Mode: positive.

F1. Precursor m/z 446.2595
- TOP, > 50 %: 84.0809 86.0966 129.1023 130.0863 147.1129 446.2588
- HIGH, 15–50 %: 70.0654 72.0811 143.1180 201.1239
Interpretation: Ion C19H36N5O7+, likely [M+H]+ of C19H35N5O7; structure open. (p = 0.89). Retention time: 0.3 min.
Peak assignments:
70.0654 C4H8N+
72.0811 C4H10N+
84.0809 C5H10N+
86.0966 C5H12N+
130.0863 C6H12NO2+
143.1180 C7H15N2O+
147.1129 C6H15N2O2+
201.1239 C9H17N2O3+
446.2588 C19H36N5O7+ precursor

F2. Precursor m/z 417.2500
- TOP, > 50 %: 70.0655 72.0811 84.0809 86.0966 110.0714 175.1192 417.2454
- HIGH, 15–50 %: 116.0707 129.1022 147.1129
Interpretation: By mass alone: 147.1129 C6H15N2O2+, 116.0707 C5H10NO2+, 110.0714 C5H8N3+, 86.0966 C5H12N+, 84.0809 C5H10N+, 72.0811 C4H10N+, 70.0655 C4H8N+. Often a marker: 110.0714 (histidine immonium), 86.0966 (leucine or isoleucine immonium), 84.0809 (lysine or pipecolate immonium); isomers are possible. Formula candidates: C22H33N4O4+, score 0.28. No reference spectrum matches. Retention time: 0.3 min.

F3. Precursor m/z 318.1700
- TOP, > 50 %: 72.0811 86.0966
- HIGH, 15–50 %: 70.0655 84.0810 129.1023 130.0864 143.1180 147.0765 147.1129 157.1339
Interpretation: By mass alone: 157.1339 C8H17N2O+, 147.1129 C6H15N2O2+, 143.1180 C7H15N2O+, 130.0864 C6H12NO2+, 86.0966 C5H12N+, 84.0810 C5H10N+, 72.0811 C4H10N+, 70.0655 C4H8N+. Often a marker: 86.0966 (leucine or isoleucine immonium), 84.0810 (lysine or pipecolate immonium), 70.0655 (proline immonium); isomers are possible. No confident formula. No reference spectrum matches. Retention time: 0.4 min.

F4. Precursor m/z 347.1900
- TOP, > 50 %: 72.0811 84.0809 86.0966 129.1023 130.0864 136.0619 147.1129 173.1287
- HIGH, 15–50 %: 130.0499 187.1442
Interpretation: By mass alone: 173.1287 C8H17N2O2+, 147.1129 C6H15N2O2+, 136.0619 C5H6N5+, 130.0864 C6H12NO2+, 130.0499 C5H8NO3+, 86.0966 C5H12N+, 84.0809 C5H10N+, 72.0811 C4H10N+. Often a marker: 136.0619 (protonated adenine), 86.0966 (leucine or isoleucine immonium), 84.0809 (lysine or pipecolate immonium); isomers are possible. No confident formula. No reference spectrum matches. Retention time: 0.4 min.

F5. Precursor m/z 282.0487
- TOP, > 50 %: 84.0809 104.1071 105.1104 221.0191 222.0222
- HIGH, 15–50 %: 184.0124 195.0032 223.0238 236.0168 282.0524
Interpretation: No confident formula. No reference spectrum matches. Retention time: 0.3 min.

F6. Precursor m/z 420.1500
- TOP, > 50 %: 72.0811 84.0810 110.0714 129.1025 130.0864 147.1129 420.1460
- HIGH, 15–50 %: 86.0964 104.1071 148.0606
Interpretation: By mass alone: 147.1129 C6H15N2O2+, 130.0864 C6H12NO2+, 110.0714 C5H8N3+, 104.1071 C5H14NO+, 86.0964 C5H12N+, 84.0810 C5H10N+, 72.0811 C4H10N+. Often a marker: 110.0714 (histidine immonium), 104.1071 (choline), 86.0964 (leucine or isoleucine immonium); isomers are possible. No confident formula. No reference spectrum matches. Retention time: 0.3 min.

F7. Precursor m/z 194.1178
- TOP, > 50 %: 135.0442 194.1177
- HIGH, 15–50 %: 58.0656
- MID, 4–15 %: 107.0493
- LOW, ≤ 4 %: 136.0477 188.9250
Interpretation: [M]+ of C11H16NO2; best candidate, uncertain: (4-carboxyphenyl)methyl-trimethylazanium, C[N+](C)(C)Cc1ccc(C(=O)O)cc1. (p = 0.58). Retention time: 0.0 min.
Peak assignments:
58.0656 C3H8N+
107.0493 C7H7O+
135.0442 C8H7O2+
194.1177 C11H16NO2+ precursor
Chance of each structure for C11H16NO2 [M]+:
(4-carboxyphenyl)methyl-trimethylazanium, C[N+](C)(C)Cc1ccc(C(=O)O)cc1: 58%
(3-carboxyphenyl)methyl-trimethylazanium, C[N+](C)(C)Cc1cccc(C(=O)O)c1: 6%
something else: 36%

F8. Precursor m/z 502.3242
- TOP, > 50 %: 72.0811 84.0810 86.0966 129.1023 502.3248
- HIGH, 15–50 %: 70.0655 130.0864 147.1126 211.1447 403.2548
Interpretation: Ion C23H44N5O7+, likely [M+H]+ of C23H43N5O7; structure open. Class: Polypeptides. A better scan would help confirm this. (p = 0.89). Retention time: 0.4 min.
Peak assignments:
70.0655 C4H8N+
72.0811 C4H10N+
84.0810 C5H10N+
86.0966 C5H12N+
130.0864 C6H12NO2+
147.1126 C6H15N2O2+
211.1447 C11H19N2O2+
403.2548 C18H35N4O6+
502.3248 C23H44N5O7+ precursor

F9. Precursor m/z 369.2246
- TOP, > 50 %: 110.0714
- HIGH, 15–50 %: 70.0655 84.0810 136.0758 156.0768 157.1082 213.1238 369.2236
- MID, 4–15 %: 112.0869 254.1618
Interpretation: Likely H-arg-pro-pro-oh sulfate salt, NC(N)=NCCCC(N)C(=O)N1CCCC1C(=O)N1CCCC1C(=O)O or a close isomer (C16H28N6O4, [M+H]+). (p = 0.72). Retention time: 0.4 min.
Peak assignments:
70.0655 C4H8N+
84.0810 C5H10N+
110.0714 C5H8N3+
112.0869 C5H10N3+
136.0758 C8H10NO+
156.0768 C6H10N3O2+
157.1082 C6H13N4O+
213.1238 C10H17N2O3+
254.1618 C11H20N5O2+
369.2236 C16H29N6O4+ precursor
Chance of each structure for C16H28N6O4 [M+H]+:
H-arg-pro-pro-oh sulfate salt, NC(N)=NCCCC(N)C(=O)N1CCCC1C(=O)N1CCCC1C(=O)O: 72%
Pro-Arg-Pro, N=C(N)NCCCC(NC(=O)C1CCCN1)C(=O)N1CCCC1C(=O)O: 7%
something else: 21%

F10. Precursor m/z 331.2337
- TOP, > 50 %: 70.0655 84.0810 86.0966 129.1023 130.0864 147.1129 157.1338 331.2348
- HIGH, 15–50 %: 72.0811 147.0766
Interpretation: [M+H]+ of C15H30N4O4; a weak lead is alanylisoleucyllysine, CCC(C)C(NC(=O)C(C)N)C(=O)NC(CCCCN)C(=O)O or something close to it. Class: Polypeptides. (p = 0.51). Retention time: 0.3 min.
Peak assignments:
70.0655 C4H8N+
72.0811 C4H10N+
84.0810 C5H10N+
86.0966 C5H12N+
130.0864 C6H12NO2+
147.0766 C5H11N2O3+
147.1129 C6H15N2O2+
157.1338 C8H17N2O+
331.2348 C15H31N4O4+ precursor
Chance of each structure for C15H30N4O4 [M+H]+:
alanylisoleucyllysine, CCC(C)C(NC(=O)C(C)N)C(=O)NC(CCCCN)C(=O)O: 8%
alanylleucyllysine, CC(C)CC(NC(=O)C(C)N)C(=O)NC(CCCCN)C(=O)O: 6%
something else: 86%

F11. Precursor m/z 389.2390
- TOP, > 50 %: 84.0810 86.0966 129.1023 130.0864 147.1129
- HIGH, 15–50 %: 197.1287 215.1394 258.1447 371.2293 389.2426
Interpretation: [M+H]+ of C17H32N4O6; a weak lead is glutamylleucyllysine, CC(C)CC(NC(=O)C(N)CCC(=O)O)C(=O)NC(CCCCN)C(=O)O or something close to it. Class: Polypeptides. (p = 0.52). Retention time: 0.3 min.
Peak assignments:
84.0810 C5H10N+
86.0966 C5H12N+
130.0864 C6H12NO2+
147.1129 C6H15N2O2+
197.1287 C10H17N2O2+
215.1394 C10H19N2O3+
258.1447 C11H20N3O4+
371.2293 C17H31N4O5+
389.2426 C17H33N4O6+ precursor
Chance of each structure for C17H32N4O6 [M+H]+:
glutamylleucyllysine, CC(C)CC(NC(=O)C(N)CCC(=O)O)C(=O)NC(CCCCN)C(=O)O: 21%
leucylglutamyllysine, CC(C)CC(N)C(=O)NC(CCC(=O)O)C(=O)NC(CCCCN)C(=O)O: 9%
glutamylisoleucyllysine, CCC(C)C(NC(=O)C(N)CCC(=O)O)C(=O)NC(CCCCN)C(=O)O: 6%
IEK, CCC(C)C(N)C(=O)NC(CCC(=O)O)C(=O)NC(CCCCN)C(=O)O: 4%
something else: 60%

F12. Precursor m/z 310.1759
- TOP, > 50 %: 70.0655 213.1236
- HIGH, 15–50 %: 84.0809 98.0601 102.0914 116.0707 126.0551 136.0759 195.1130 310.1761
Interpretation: Likely Pro-Pro-Pro, O=C(O)C1CCCN1C(=O)C1CCCN1C(=O)C1CCCN1 or a close isomer (C15H23N3O4, [M+H]+). Class: Polypeptides. (p = 0.75). Retention time: 0.4 min.
Peak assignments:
70.0655 C4H8N+
84.0809 C5H10N+
98.0601 C5H8NO+
102.0914 C5H12NO+
116.0707 C5H10NO2+
126.0551 C6H8NO2+
136.0759 C8H10NO+
195.1130 C10H15N2O2+
213.1236 C10H17N2O3+
310.1761 C15H24N3O4+ precursor
Chance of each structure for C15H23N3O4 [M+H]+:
Pro-Pro-Pro, O=C(O)C1CCCN1C(=O)C1CCCN1C(=O)C1CCCN1: 75%
something else: 25%

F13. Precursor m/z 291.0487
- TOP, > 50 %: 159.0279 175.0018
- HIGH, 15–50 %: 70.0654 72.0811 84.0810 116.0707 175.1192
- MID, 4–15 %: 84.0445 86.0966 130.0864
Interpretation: By mass alone: 130.0864 C6H12NO2+, 116.0707 C5H10NO2+, 86.0966 C5H12N+, 84.0810 C5H10N+, 84.0445 C4H6NO+, 72.0811 C4H10N+, 70.0654 C4H8N+. Often a marker: 84.0810 (lysine or pipecolate immonium), 70.0654 (proline immonium); isomers are possible. Formula candidates: C8H12N4O6P+, score 0.26. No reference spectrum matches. Retention time: 0.4 min.

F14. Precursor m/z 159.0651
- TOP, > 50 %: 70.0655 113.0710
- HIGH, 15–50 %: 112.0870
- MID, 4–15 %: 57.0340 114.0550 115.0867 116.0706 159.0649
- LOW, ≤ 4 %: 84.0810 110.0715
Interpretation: By mass alone: 114.0550 C5H8NO2+, 113.0710 C5H9N2O+, 57.0340 C3H5O+. No confident formula. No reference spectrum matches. Retention time: 0.2 min.

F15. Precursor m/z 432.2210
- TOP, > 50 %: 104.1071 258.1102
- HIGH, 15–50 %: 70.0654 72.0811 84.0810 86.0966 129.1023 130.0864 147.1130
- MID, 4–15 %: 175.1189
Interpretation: By mass alone: 147.1130 C6H15N2O2+, 130.0864 C6H12NO2+, 104.1071 C5H14NO+, 86.0966 C5H12N+, 84.0810 C5H10N+, 72.0811 C4H10N+, 70.0654 C4H8N+. Often a marker: 104.1071 (choline), 84.0810 (lysine or pipecolate immonium), 70.0654 (proline immonium); isomers are possible. No confident formula. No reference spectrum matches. Retention time: 0.3 min.

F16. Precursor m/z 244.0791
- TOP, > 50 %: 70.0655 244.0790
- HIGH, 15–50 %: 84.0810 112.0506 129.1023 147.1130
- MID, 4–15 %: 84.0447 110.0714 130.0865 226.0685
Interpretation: Best ion formula, uncertain: C8H15NNaO6+. (p = 0.87). Retention time: 0.3 min.
Peak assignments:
70.0655 C4H8N+
84.0447 C4H6NO+
84.0810 C5H10N+
130.0865 C6H12NO2+
226.0685 C8H13NNaO5+
244.0790 C8H15NNaO6+ precursor
Chance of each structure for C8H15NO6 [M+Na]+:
N-acetylglucosamine, CC(=O)NC1C(O)OC(CO)C(O)C1O: 18%
CN(C=O)C1C(O)OC(CO)C(O)C1O: 13%
N-Acetyl-D-Mannosamine, CC(=O)NC(C=O)C(O)C(O)C(O)CO: 12%
something else: 57%

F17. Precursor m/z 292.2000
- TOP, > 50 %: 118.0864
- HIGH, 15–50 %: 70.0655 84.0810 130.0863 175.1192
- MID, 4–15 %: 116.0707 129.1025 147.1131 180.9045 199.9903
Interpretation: Best ion formula, uncertain: C14H27N3NaO2+. Another ion of the same compound would help confirm this. (p = 0.81). Retention time: 0.3 min.
Peak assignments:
70.0655 C4H8N+
84.0810 C5H10N+
116.0707 C5H10NO2+
118.0864 C5H12NO2+
130.0863 C6H12NO2+
147.1131 C6H15N2O2+

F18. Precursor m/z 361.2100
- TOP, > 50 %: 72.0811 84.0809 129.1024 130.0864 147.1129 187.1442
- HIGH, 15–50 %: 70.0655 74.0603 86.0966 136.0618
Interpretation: Best ion formula, uncertain: C15H29N4O6+. A better scan would help confirm this. (p = 0.65). Retention time: 0.3 min.
Peak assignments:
70.0655 C4H8N+
72.0811 C4H10N+
74.0603 C3H8NO+
84.0809 C5H10N+
86.0966 C5H12N+
130.0864 C6H12NO2+
147.1129 C6H15N2O2+
187.1442 C9H19N2O2+
Chance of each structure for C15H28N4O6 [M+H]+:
Leu-Gln-Thr, CC(C)CC(N)C(=O)NC(CCC(N)=O)C(=O)NC(C(=O)O)C(C)O: 18%
Leu-Thr-Gln, CC(C)CC(N)C(=O)NC(C(=O)NC(CCC(N)=O)C(=O)O)C(C)O: 3%
Ile-Gln-Thr, CCC(C)C(N)C(=O)NC(CCC(N)=O)C(=O)NC(C(=O)O)C(C)O: 3%
something else: 76%

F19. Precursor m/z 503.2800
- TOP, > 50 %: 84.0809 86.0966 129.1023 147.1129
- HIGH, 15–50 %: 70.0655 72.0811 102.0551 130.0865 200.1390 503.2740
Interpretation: By mass alone: 147.1129 C6H15N2O2+, 130.0865 C6H12NO2+, 102.0551 C4H8NO2+, 86.0966 C5H12N+, 84.0809 C5H10N+, 72.0811 C4H10N+, 70.0655 C4H8N+. Often a marker: 86.0966 (leucine or isoleucine immonium), 84.0809 (lysine or pipecolate immonium), 70.0655 (proline immonium); isomers are possible. No confident formula. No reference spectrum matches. Retention time: 0.3 min.

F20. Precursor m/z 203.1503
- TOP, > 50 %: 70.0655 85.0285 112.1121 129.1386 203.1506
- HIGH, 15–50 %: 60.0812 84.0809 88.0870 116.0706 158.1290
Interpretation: Ion C8H19N4O2+, likely [M+H]+ of C8H18N4O2; structure open. Class: Carboxylic acids and derivatives. (p = 0.83). Retention time: 0.4 min.
Peak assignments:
60.0812 C3H10N+
70.0655 C4H8N+
84.0809 C5H10N+
85.0285 C4H5O2+
88.0870 C3H10N3+
112.1121 C7H14N+
116.0706 C5H10NO2+
129.1386 C7H17N2+
158.1290 C7H16N3O+
203.1506 C8H19N4O2+ precursor
Chance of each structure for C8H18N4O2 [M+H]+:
Symmetric dimethylarginine, CN=C(NC)NCCCC(N)C(=O)O: 24%
something else: 76%

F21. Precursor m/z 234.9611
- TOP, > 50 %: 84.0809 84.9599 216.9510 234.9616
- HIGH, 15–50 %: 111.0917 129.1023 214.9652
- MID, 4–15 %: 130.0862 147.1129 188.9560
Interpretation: Reads as inorganic or metal-containing ion. A better scan would help confirm this. (p = 0.78). Retention time: 0.2 min.

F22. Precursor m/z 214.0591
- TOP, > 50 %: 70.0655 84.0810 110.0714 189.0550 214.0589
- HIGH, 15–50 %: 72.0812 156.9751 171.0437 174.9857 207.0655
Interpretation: [M+K]+ of C6H13N3O3; best candidate, uncertain: Citrulline, NC(=O)NCCCC(N)C(=O)O. (p = 0.54). Retention time: 0.3 min.
Peak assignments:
70.0655 C4H8N+
72.0812 C4H10N+
84.0810 C5H10N+
110.0714 C5H8N3+
214.0589 C6H13KN3O3+ precursor
Chance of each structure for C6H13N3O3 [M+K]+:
Citrulline, NC(=O)NCCCC(N)C(=O)O: 54%
something else: 46%

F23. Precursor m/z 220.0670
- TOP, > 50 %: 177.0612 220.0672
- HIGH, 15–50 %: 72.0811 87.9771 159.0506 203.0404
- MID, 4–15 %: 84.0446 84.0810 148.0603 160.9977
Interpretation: Mass differences fit NH3 to 203.0404, HNCO to 177.0612. No confident formula. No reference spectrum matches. Retention time: 0.3 min.

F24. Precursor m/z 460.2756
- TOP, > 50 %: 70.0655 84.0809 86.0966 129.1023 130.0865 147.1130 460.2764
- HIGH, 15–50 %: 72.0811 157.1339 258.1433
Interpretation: Ion C20H38N5O7+, likely [M+H]+ of C20H37N5O7; structure open. (p = 0.89). Retention time: 0.4 min.
Peak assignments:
70.0655 C4H8N+
72.0811 C4H10N+
84.0809 C5H10N+
86.0966 C5H12N+
130.0865 C6H12NO2+
147.1130 C6H15N2O2+
157.1339 C8H17N2O+
460.2764 C20H38N5O7+ precursor

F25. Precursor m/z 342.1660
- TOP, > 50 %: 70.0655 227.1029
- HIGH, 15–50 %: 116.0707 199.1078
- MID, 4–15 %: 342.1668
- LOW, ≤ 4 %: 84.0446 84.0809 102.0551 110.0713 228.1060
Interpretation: Likely Pro-Glu-Pro, O=C(O)CCC(NC(=O)C1CCCN1)C(=O)N1CCCC1C(=O)O or a close isomer (C15H23N3O6, [M+H]+). Class: Polypeptides. (p = 0.73). Retention time: 0.4 min.
Peak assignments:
70.0655 C4H8N+
116.0707 C5H10NO2+
199.1078 C9H15N2O3+
227.1029 C10H15N2O4+
342.1668 C15H24N3O6+ precursor
Chance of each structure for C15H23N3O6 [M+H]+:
Pro-Glu-Pro, O=C(O)CCC(NC(=O)C1CCCN1)C(=O)N1CCCC1C(=O)O: 73%
something else: 27%

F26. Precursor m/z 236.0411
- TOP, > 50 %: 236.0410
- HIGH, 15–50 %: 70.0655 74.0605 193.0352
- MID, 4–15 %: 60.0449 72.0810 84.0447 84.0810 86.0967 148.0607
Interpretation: Mass differences fit HNCO to 193.0352. Formula candidates: C8H14NO3S2+, score 0.72; C7H10NO8+, score 0.14. The first would be C8H13NO3S2 as [M+H]+. If C8H14NO3S2+: fragments: 193.0352 C7H13O2S2+, 86.0967 C5H12N+, 84.0810 C5H10N+, 84.0447 C4H6NO+, 74.0605 C3H8NO+, 72.0810 C4H10N+, 70.0655 C4H8N+, 60.0449 C2H6NO+. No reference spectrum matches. Retention time: 0.2 min.

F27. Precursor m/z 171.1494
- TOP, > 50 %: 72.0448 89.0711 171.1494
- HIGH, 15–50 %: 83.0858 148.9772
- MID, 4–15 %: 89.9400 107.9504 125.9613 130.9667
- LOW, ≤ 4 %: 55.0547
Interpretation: Ion C9H19N2O+, likely [M+H]+ of C9H18N2O; structure open. (p = 0.88). Retention time: 0.0 min.
Peak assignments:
55.0547 C4H7+
72.0448 C3H6NO+
83.0858 C6H11+
89.0711 C3H9N2O+
171.1494 C9H19N2O+ precursor
Chance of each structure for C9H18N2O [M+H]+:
3-Cyclohexyl-1,1-dimethylurea, CN(C)C(=O)NC1CCCCC1: 25%
something else: 75%

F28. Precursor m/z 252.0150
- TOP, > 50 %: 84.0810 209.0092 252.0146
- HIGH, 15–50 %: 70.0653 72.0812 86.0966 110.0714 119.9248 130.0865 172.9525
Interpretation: Mass differences fit HNCO to 209.0092. No confident formula. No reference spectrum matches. Retention time: 0.2 min.

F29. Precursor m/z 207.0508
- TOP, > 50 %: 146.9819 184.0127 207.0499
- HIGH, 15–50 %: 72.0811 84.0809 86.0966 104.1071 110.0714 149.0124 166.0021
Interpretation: By mass alone: 110.0714 C5H8N3+. Often a marker: 110.0714 (histidine immonium); isomers are possible. No confident formula. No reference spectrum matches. Retention time: 0.2 min.

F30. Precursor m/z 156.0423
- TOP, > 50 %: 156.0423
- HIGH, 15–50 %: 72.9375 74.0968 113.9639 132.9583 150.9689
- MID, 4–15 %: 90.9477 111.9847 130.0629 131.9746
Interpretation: Reads as inorganic or metal-containing ion. A better scan would help confirm this. (p = 0.78). Retention time: 0.1 min.

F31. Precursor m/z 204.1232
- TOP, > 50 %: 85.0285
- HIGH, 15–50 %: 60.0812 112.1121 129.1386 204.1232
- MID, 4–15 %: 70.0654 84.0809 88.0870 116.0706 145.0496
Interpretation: [M]+ of C9H18NO4; a weak lead is Acetylcarnitine, CC(=O)OC(CC(=O)O)C[N+](C)(C)C or something close to it. (p = 0.69). Retention time: 0.3 min.
Peak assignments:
60.0812 C3H10N+
70.0654 C4H8N+
84.0809 C5H10N+
85.0285 C4H5O2+
112.1121 C7H14N+
116.0706 C5H10NO2+
145.0496 C6H9O4+
204.1232 C9H18NO4+ precursor
Chance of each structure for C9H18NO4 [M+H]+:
Acetylcarnitine, CC(=O)OC(CC(=O)O)C[N+](C)(C)C: 30%
something else: 70%

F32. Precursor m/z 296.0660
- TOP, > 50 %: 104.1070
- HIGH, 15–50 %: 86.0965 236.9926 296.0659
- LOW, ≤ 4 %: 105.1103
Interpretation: [M+K]+ of C8H20NO6P, probably Glycero-3-phosphocholine, C[N+](C)(C)CCOP(=O)([O-])OCC(O)CO. Class: Glycerophospholipids. (p = 0.87). Retention time: 0.2 min.
Peak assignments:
86.0965 C5H12N+
104.1070 C5H14NO+ choline
236.9926 C5H11KO6P+ (*CCOP(=O)([O-])OCC(O)CO)
296.0659 C8H20KNO6P+ precursor
Chance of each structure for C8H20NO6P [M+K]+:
Glycero-3-phosphocholine, C[N+](C)(C)CCOP(=O)([O-])OCC(O)CO: 87%
something else: 13%

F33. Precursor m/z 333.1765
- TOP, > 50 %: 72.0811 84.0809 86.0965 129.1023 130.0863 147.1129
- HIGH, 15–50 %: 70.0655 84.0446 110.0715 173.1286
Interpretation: Best ion formula, uncertain: C13H25N4O6+. (p = 0.65). Retention time: 0.4 min.
Peak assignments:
70.0655 C4H8N+
72.0811 C4H10N+
84.0446 C4H6NO+
84.0809 C5H10N+
86.0965 C5H12N+
110.0715 C5H8N3+
130.0863 C6H12NO2+
147.1129 C6H15N2O2+
173.1286 C8H17N2O2+

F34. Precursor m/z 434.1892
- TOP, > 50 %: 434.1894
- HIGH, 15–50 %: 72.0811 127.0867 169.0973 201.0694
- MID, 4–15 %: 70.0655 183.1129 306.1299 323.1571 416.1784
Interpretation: Ion C17H32N5O4S2+, likely [M+H]+ of C17H31N5O4S2; structure open. Class: Carboxylic acids and derivatives. (p = 0.87). Retention time: 0.4 min.
Peak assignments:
70.0655 C4H8N+
72.0811 C4H10N+
127.0867 C6H11N2O+
169.0973 C8H13N2O2+
183.1129 C9H15N2O2+
306.1299 C12H24N3O2S2+
323.1571 C12H27N4O2S2+
416.1784 C17H30N5O3S2+
434.1894 C17H32N5O4S2+ precursor

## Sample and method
Organism: Mus musculus
Mass spectrometer: Q Exactive
Method: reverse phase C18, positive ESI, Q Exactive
Material: caecum
Extract: methanol-water (1:1)
Title: ABX 3D Mouse Plates 1-16
Tags: 3DMouse
